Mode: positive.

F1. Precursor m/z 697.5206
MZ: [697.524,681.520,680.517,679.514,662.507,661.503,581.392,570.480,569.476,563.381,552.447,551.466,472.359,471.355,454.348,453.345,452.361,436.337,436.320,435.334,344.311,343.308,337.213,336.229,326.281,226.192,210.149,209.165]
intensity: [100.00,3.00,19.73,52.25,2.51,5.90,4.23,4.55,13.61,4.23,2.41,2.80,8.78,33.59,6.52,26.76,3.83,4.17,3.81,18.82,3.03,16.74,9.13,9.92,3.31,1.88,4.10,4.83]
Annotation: No confident match or formula. tR 45.2 min.

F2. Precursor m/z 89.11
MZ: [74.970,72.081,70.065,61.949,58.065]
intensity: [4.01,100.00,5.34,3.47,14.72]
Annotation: No annotation. tR 44.5 min.

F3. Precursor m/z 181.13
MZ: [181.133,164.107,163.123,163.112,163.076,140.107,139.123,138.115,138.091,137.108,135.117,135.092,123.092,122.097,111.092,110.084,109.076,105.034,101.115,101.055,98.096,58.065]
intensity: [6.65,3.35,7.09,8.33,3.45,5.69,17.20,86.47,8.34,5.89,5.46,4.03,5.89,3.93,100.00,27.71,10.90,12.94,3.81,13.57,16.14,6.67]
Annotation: Unassigned. tR 44.7 min.

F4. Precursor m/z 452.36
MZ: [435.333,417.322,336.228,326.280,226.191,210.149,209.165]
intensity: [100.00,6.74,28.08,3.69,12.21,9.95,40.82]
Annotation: No annotation. tR 45.3 min.

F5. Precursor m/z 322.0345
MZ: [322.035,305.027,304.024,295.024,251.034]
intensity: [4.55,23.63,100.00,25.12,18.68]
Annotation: Not annotated. tR 44.2 min.

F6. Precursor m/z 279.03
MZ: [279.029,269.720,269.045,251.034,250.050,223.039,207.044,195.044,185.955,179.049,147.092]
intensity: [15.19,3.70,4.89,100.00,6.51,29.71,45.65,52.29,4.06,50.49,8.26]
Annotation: Unassigned. tR 45.5 min.

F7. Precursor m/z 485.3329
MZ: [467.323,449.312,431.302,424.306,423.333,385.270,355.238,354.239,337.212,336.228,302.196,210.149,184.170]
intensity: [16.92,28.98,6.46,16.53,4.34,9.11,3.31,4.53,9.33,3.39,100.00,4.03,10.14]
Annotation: Unassigned. tR 44.5 min.

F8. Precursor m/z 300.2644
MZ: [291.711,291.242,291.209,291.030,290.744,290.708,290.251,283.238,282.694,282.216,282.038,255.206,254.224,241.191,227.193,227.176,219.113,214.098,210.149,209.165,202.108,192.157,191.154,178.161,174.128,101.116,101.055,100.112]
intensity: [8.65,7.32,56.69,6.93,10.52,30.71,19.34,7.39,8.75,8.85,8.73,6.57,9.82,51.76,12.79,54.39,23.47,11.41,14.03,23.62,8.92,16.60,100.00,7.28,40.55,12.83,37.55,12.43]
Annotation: Not annotated. tR 44.7 min.

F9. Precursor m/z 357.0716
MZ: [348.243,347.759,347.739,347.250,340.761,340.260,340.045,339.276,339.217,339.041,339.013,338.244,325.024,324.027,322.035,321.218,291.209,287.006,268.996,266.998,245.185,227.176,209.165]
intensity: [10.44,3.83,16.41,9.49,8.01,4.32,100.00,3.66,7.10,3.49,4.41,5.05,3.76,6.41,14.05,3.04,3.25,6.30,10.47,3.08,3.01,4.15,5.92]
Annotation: Unknown. tR 44.1 min.

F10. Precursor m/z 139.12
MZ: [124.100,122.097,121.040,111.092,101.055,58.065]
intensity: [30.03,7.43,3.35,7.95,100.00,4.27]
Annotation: No annotation. tR 44.4 min.

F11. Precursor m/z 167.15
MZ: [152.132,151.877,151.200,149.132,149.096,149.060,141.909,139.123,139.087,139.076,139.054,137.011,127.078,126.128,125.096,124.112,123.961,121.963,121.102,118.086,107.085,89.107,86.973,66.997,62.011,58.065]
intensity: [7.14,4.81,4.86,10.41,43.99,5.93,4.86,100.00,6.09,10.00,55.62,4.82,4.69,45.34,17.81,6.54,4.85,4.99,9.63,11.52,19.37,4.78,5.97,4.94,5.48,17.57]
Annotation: No confident match or formula. tR 45.4 min.

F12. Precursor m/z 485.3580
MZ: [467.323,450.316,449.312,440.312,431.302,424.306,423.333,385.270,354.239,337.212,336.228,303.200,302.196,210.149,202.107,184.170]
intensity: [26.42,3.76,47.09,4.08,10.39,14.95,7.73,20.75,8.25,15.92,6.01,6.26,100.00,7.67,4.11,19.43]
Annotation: Unassigned. tR 44.4 min.

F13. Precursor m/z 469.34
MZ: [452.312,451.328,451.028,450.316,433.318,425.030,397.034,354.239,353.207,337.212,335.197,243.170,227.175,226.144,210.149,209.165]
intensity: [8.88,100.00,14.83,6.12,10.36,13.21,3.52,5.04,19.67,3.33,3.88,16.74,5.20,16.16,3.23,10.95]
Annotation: No confident match or formula. tR 44.4 min.

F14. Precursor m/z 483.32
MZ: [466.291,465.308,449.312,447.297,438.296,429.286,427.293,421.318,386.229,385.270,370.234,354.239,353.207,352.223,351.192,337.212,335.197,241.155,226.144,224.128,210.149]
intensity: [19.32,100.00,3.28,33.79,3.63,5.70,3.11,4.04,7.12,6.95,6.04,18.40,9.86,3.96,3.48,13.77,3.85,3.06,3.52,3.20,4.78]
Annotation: Not annotated. tR 44.8 min.

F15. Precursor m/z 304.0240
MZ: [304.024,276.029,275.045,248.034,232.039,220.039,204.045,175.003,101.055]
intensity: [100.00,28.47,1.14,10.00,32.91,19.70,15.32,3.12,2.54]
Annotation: Reads as metal adduct ion. tR 44.5 min.

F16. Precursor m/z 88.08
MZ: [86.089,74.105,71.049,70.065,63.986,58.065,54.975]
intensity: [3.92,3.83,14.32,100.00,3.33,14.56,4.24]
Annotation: Not annotated. tR 44.9 min.

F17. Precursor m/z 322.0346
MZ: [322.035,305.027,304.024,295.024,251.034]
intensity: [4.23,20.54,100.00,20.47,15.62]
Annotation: Unassigned. tR 45.2 min.

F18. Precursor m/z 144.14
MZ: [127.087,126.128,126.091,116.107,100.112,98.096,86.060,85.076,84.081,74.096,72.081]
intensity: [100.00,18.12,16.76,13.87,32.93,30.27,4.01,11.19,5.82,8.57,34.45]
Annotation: Unknown. tR 44.1 min.

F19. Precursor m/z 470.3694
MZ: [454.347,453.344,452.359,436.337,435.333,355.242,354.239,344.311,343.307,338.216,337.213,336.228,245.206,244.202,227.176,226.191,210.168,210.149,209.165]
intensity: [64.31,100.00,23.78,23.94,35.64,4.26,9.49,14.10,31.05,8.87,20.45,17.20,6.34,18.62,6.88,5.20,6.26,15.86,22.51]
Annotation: No confident match or formula. tR 44.9 min.

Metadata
Source given for the study: environmental samples
Acquired on: LTQ Orbitrap Velos Pro
This injection: time: day 0; material: stream water; treatment: DBNPA biocide; health: hydraulic fracturing unimpacted; setting: East Elk stream; microcosm type: biotic
Project: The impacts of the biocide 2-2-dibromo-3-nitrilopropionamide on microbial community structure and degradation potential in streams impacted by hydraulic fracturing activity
